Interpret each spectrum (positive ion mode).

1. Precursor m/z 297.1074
70.029 <515> [C3H4NO+] 70.065 <36> 74.024 <101> [C2H4NO2+] 84.081 <43> [C5H10N+] 88.039 <63> [C3H6NO2+] 107.049 <33> 119.049 <36> 123.044 <47> [C7H7O2+] 135.068 <27> 136.076 <999> [C8H10NO+] 146.060 <27> 147.044 <55> [C9H7O2+] 165.055 <685> [C9H9O3+] 166.061 <32> 182.081 <542> [C9H12NO3+] 192.066 <26> 205.097 <120> [C11H13N2O2+ (loss of C2H4O4)] 234.076 <53> [C12H12NO4+ (loss of CH5NO2)] 251.103 <505> [C12H15N2O4+ (loss of CH2O2)] 261.064 <59> 297.107 <36> [C13H17N2O6+ precursor]
Result: Tentatively NC(CC(=O)NC(Cc1ccc(O)cc1)C(=O)O)C(=O)O (C13H16N2O6, [M+H]+). Observed at 133 s.
Chance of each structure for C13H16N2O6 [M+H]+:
- 62% NC(CC(=O)NC(Cc1ccc(O)cc1)C(=O)O)C(=O)O
- 9% Aspartyltyrosine, NC(CC(=O)O)C(=O)NC(Cc1ccc(O)cc1)C(=O)O
- 29% none of these

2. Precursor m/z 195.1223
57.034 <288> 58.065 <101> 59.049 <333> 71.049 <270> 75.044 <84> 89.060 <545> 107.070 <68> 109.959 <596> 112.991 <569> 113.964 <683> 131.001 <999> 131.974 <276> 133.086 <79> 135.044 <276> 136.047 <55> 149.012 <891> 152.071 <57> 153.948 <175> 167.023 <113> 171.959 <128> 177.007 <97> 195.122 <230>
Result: Ion formula probably C8H19O5+. Much of the strong signal is not assigned to this ion. Observed at 136 s.

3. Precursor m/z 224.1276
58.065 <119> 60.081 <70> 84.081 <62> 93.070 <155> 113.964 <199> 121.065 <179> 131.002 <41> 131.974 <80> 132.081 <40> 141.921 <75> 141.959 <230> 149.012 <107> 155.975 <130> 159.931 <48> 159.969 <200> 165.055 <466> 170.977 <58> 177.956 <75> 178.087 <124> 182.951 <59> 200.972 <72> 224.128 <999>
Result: Ion formula C12H18NO3+; adduct and structure open. A better scan would help confirm this. Observed at 137 s.

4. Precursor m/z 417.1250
70.065 <999> [C4H8N+] 72.081 <113> [C4H10N+] 84.081 <161> [C5H10N+] 86.060 <81> [C4H8NO+] 86.096 <139> [C5H12N+] 116.071 <100> [C5H10NO2+] 126.037 <248> [C6H8NS+] 129.102 <79> [C6H13N2O+] 139.087 <89> [C7H11N2O+] 152.070 <99> [C8H10NO2+] 154.032 <98> [C7H8NOS+] 199.053 <99> 217.064 <130> 219.080 <275> 250.118 <107> [C12H16N3O3+] 264.134 <132> [C13H18N3O3+] 296.106 <453> [C13H18N3O3S+] 316.132 <197> [C13H22N3O4S+] 320.073 <141> [C11H18N3O4S2+ (loss of C5H7NO)] 372.104 <707> [C15H22N3O4S2+ (loss of CH3NO)] 400.098 <179> [C16H22N3O5S2+ (loss of NH3)] 417.126 <203> [C16H25N4O5S2+ precursor]
Result: Likely formula C16H24N4O5S2 ([M+H]+, ion C16H25N4O5S2+). Observed at 139 s.
Chance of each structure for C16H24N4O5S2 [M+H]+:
- 12% NC1CSSCC(C(=O)O)NC(=O)C2CCCN2C(=O)C2CCCN2C1=O (in silico)
- 88% none of these

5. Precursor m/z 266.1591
69.070 <32> 70.029 <96> [C3H4NO+] 70.065 <139> [C4H8N+] 72.081 <41> [C4H10N+] 84.045 <141> [C4H6NO+] 84.081 <147> [C5H10N+] 85.065 <97> [C5H9O+] 86.096 <133> [C5H12N+] 87.055 <48> 88.039 <999> [C3H6NO2+] 107.049 <465> [C7H7O+] 109.029 <47> [C6H5O2+] 112.039 <37> 120.044 <187> [C7H6NO+] 127.076 <69> [C7H11O2+] 129.054 <43> [C6H9O3+] 129.102 <45> 130.050 <626> [C5H8NO3+] 130.086 <40> [C6H12NO2+] 133.061 <171> 150.078 <92> 250.071 <33>
Result: Ion formula probably C11H24NO6+. This ion alone may not settle the call. Observed at 135 s.

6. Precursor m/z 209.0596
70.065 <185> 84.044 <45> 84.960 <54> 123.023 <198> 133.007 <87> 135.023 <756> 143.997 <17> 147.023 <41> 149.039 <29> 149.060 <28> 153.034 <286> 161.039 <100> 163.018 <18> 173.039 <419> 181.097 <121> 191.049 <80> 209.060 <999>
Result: Likely calcium adduct ion: CaC8H13N2O2+. A better scan would help confirm this. Observed at 140 s.

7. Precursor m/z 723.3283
70.065 <587> [C4H8N+] 86.060 <277> [C4H8NO+] 126.055 <35> 127.086 <152> [C6H11N2O+] 142.050 <84> [C6H8NO3+] 143.081 <119> [C6H11N2O2+] 155.081 <229> [C7H11N2O2+] 171.076 <999> [C7H11N2O3+] 183.077 <91> [C8H11N2O3+] 186.124 <35> 189.087 <306> [C7H13N2O4+] 211.108 <143> [C10H15N2O3+] 217.082 <61> 268.128 <355> [C12H18N3O4+] 286.139 <960> [C12H20N3O5+] 325.150 <78> 343.161 <72> 381.178 <147> [C18H21N8O2+] 420.186 <40> 438.198 <183> 456.208 <225> 553.261 <481> [C24H37N6O9+]
Result: Likely formula C31H46N8O12 ([M+H]+, ion C31H47N8O12+). Observed at 133 s.
Chance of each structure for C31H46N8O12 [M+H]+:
- 16% O=C(O)CNC(=O)C1CC(O)CN1C(=O)C1CCCN1C(=O)CNC(=O)C1CC(O)CN1C(=O)C1CCCN1C(=O)CNC(=O)C1CC(O)CN1 (in silico)
- 84% none of these

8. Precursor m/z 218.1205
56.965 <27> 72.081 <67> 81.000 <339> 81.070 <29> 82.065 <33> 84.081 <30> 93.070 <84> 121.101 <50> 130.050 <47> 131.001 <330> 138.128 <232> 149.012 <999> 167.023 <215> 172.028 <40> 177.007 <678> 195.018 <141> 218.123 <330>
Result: Ion formula probably C10H20NO2S+. Much of the strong signal is not assigned to this ion. Observed at 134 s.

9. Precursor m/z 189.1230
69.070 <33> 75.055 <212> [C2H7N2O+] 84.081 <27> 86.060 <163> [C4H8NO+] 86.096 <771> [C5H12N+] 113.964 <73> 116.963 <76> 131.974 <20> 132.102 <639> [C6H14NO2+ (loss of C2H3NO)] 134.974 <48> 143.118 <999> [C7H15N2O+ (loss of CH2O2)] 146.974 <39> 149.013 <39> 164.984 <364> 165.987 <61> 189.124 <37> [C8H17N2O3+ precursor]
Result: [M+H]+ of C8H16N2O3; probably Gly-Leu, CC(C)CC(NC(=O)CN)C(=O)O or a near isomer. Likely class: Carboxylic acids and derivatives. Observed at 141 s.
Chance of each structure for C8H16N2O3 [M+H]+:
- 78% Gly-Leu, CC(C)CC(NC(=O)CN)C(=O)O
- 4% Gly-Ile, CCC(C)C(NC(=O)CN)C(=O)O
- 18% none of these

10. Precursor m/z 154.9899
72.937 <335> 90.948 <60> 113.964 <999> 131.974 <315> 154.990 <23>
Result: Reads as inorganic or metal-containing ion. Observed at 134 s.

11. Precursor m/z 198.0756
69.045 <84> 84.044 <56> [C4H6NO+] 88.039 <196> [C3H6NO2+] 113.964 <43> 115.964 <35> 124.039 <999> [C6H6NO2+ (loss of C3H6O2)] 126.955 <23> 127.086 <32> 130.050 <330> [C5H8NO3+ (loss of C4H4O)] 133.034 <29> 140.082 <90> 155.974 <22> 156.051 <29> 156.077 <45> 198.076 <334> [C9H12NO4+ precursor]
Result: Likely formula C9H11NO4 ([M+H]+, ion C9H12NO4+). Observed at 138 s.

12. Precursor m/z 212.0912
69.070 <45> [C5H9+] 72.081 <42> [C4H10N+] 84.081 <34> 111.984 <44> 129.934 <31> 134.060 <40> [C8H8NO+ (loss of C2H6O3)] 146.974 <457> 147.945 <38> 150.103 <35> 152.071 <856> [C8H10NO2+ (loss of C2H4O2)] 164.984 <105> 166.086 <28> 166.098 <137> 169.990 <359> 170.992 <62> 194.080 <999> [C10H12NO3+ (loss of H2O)] 212.091 <184> [C10H14NO4+ precursor]
Result: Likely formula C10H13NO4 ([M+H]+, ion C10H14NO4+). Observed at 137 s.

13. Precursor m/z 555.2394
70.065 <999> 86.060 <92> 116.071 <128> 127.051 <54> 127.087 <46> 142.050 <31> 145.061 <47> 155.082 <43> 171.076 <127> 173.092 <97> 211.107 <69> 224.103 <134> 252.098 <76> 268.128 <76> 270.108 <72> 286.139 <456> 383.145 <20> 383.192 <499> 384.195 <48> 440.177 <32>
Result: Low-mass fragments fit 173.092 C7H13N2O3+, 171.076 C7H11N2O3+, 127.051 C5H7N2O2+, 116.071 C5H10NO2+, 86.060 C4H8NO+, 70.065 C4H8N+. Possible markers: 70.065 (proline immonium). Observed at 139 s.

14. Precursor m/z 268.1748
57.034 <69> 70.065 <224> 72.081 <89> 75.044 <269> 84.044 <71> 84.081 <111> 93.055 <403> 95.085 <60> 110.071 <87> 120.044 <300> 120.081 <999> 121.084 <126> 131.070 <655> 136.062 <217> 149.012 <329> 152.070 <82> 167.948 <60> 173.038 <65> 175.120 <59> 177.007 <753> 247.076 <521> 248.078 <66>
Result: Low-mass fragments fit 120.081 C8H10N+, 93.055 C3H9O3+, 84.081 C5H10N+, 84.044 C4H6NO+, 75.044 C3H7O2+, 72.081 C4H10N+, 70.065 C4H8N+, 57.034 C3H5O+. Possible markers: 120.081 (phenylalanine immonium), 70.065 (proline immonium). Observed at 133 s.

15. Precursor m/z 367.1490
70.065 <21> 85.028 <53> [C4H5O2+] 86.096 <24> 110.071 <22> 132.081 <23> 144.081 <29> 146.060 <48> [C9H8NO+] 156.079 <23> 188.070 <999> [C11H10NO2+] 205.097 <211> [C11H13N2O2+] 229.097 <28> 230.081 <325> [C13H12NO3+] 247.107 <45> [C13H15N2O3+] 258.112 <28> 332.112 <56> [C17H18NO6+ (loss of H2O + NH3)] 350.123 <108> [C17H20NO7+ (loss of NH3)]
Result: Tentatively 1-beta-D-Glucopyranosyl-L-tryptophan, NC(Cc1cn(C2OC(CO)C(O)C(O)C2O)c2ccccc12)C(=O)O or a related isomer (C17H22N2O7, [M+H]+). Observed at 137 s.
Chance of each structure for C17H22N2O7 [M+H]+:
- 29% Tryptophan 2-C-mannoside, NC(Cc1c(C2OC(CO)C(O)C(O)C2O)[nH]c2ccccc12)C(=O)O
- 9% 1-beta-D-Glucopyranosyl-L-tryptophan, NC(Cc1cn(C2OC(CO)C(O)C(O)C2O)c2ccccc12)C(=O)O
- 4% NC(Cc1c[nH]c2ccccc12)C(=O)OC1C(O)OC(CO)C(O)C1O
- 58% none of these

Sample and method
Sample origin: Ursus arctos
Mass spectrometer: Q Exactive
Study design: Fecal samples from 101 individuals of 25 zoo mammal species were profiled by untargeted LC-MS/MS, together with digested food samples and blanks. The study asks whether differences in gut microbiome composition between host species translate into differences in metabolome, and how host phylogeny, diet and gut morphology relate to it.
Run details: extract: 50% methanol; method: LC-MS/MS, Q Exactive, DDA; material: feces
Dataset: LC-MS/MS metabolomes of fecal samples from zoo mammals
Keywords: Feces
